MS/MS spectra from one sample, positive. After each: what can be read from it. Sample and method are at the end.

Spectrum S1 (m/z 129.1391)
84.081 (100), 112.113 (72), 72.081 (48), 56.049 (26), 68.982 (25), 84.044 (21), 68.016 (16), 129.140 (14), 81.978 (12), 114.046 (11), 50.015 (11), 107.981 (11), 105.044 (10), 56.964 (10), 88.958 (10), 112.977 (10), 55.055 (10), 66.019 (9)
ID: The ion is C7H17N2+. This scan alone may not settle the call. tR 60 s.

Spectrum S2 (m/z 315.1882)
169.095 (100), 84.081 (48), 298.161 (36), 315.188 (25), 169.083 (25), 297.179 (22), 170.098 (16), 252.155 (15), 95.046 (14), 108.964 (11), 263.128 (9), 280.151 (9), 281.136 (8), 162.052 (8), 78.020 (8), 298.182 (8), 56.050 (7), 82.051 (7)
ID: Losses from the precursor: NH3 to 298.161, H2O to 297.179. By mass alone: 84.081 C5H10N+, 56.050 C3H6N+. tR 64 s.

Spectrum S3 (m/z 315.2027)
140.068 (100), 70.065 (78, C4H8N+), 84.081 (49, C5H10N+), 244.166 (35, C11H22N3O3+), 141.102 (24, C7H13N2O+), 187.108 (23, C8H15N2O3+), 315.203 (15, C14H27N4O4+ (precursor)), 129.102 (14, C6H13N2O+), 147.112 (11, C6H15N2O2+), 96.078 (9), 226.153 (8), 130.085 (8, C6H12NO2+), 169.098 (6, C8H13N2O2+), 245.170 (4), 141.072 (4)
ID: The ion is C14H27N4O4+. Likely class: Polypeptides. Estimated probability 1.00. tR 75 s.

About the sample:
Sample origin: Pseudomonas aeruginosa
Instrument: timsTOF Pro
Preparation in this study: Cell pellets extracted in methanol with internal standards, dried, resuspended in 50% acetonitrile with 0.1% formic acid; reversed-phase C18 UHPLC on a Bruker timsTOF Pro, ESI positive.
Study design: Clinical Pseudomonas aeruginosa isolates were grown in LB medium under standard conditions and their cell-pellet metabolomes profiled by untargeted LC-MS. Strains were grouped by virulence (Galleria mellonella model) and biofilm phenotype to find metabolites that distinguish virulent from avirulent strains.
Strain: isolate CH4681
Method: reversed-phase C18 LC-MS, ESI positive, timsTOF Pro
Material: bacterial cell pellet
Medium: LB medium
Time: grown to OD600 about 2
Extract: methanol
Title: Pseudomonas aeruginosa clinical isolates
